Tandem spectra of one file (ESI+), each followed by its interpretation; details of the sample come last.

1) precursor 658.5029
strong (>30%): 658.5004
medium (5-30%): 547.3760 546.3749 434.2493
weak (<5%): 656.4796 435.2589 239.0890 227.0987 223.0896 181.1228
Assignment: Unknown. Observed at 572 s.

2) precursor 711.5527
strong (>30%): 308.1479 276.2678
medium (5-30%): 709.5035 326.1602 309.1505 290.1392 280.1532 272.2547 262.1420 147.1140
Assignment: Not annotated. Observed at 528 s.

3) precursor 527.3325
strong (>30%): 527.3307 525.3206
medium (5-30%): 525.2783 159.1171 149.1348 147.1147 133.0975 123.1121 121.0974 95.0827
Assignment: Tentative composition C30H48NaO6+. Observed at 363 s.

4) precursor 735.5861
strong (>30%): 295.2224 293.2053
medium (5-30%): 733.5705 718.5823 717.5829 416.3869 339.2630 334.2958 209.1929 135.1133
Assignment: Tentative composition C46H80NaO5+. This scan alone may not settle the call. Observed at 674 s.

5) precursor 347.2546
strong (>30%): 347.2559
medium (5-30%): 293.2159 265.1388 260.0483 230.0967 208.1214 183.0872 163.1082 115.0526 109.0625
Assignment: Tentative composition C20H36NaO3+. Another ion of the same compound would help confirm this. Observed at 399 s.

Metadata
Sample origin: Atta texana
Mass spectrometer: maXis
This injection: extract: dichloromethane-methanol (2:1); material: fungus garden; setting: fungus garden layer D; method: C18 reversed phase LC, maXis Q-TOF, ESI positive
Study: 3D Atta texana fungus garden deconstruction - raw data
Keywords: Atta texana, Fungus-growing Atta texana
